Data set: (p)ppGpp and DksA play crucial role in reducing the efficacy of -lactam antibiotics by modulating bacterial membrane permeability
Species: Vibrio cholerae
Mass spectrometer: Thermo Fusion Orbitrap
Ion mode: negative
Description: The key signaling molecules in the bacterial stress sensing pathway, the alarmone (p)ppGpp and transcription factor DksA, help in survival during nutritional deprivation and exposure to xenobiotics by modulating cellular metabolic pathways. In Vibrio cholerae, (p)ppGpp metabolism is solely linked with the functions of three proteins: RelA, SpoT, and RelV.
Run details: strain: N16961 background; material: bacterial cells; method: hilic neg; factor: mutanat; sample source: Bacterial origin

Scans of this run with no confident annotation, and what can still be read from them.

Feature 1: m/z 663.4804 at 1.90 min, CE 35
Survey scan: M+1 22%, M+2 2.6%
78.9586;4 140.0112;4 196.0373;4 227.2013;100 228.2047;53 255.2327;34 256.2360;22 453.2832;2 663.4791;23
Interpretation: [M-H]- of PE 30:0, C35H70NO8P. The selected precursor is its M+1 isotope peak.

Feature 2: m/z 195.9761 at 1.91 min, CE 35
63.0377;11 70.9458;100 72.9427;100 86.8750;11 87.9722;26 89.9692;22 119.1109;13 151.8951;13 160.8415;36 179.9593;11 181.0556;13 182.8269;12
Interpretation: Likely inorganic or metal-containing ion.

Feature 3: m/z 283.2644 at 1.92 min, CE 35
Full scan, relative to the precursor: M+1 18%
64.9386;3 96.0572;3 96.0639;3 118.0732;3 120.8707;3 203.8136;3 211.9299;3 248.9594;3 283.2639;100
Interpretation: Ion formula probably C18H35O2-.

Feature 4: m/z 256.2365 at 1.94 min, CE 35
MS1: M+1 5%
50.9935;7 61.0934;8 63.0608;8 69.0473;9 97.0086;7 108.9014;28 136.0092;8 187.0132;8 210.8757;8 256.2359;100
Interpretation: Ion formula probably C16H31O2-. The selected precursor is its M+1 isotope peak.

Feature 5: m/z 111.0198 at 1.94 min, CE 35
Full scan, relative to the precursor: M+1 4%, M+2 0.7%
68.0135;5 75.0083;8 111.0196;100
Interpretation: Ion C4H3N2O2-, likely [M-H]- of C4H4N2O2; structure open.

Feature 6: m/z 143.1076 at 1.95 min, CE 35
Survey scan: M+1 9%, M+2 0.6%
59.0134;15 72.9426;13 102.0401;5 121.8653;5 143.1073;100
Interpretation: Ion C8H15O2-, likely [M-H]- of C8H16O2; structure open.

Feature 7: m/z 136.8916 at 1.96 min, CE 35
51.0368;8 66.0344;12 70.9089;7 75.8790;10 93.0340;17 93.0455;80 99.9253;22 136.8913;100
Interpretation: Unassigned.

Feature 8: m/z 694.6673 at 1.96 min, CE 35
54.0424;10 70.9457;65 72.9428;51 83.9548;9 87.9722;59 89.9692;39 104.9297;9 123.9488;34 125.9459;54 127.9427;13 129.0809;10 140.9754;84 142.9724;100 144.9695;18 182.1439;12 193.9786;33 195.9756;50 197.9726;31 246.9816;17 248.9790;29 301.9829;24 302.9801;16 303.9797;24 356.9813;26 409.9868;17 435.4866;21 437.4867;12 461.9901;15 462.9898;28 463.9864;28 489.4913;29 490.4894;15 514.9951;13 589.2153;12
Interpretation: Likely inorganic or metal-containing ion. The spectrum may be mixed.
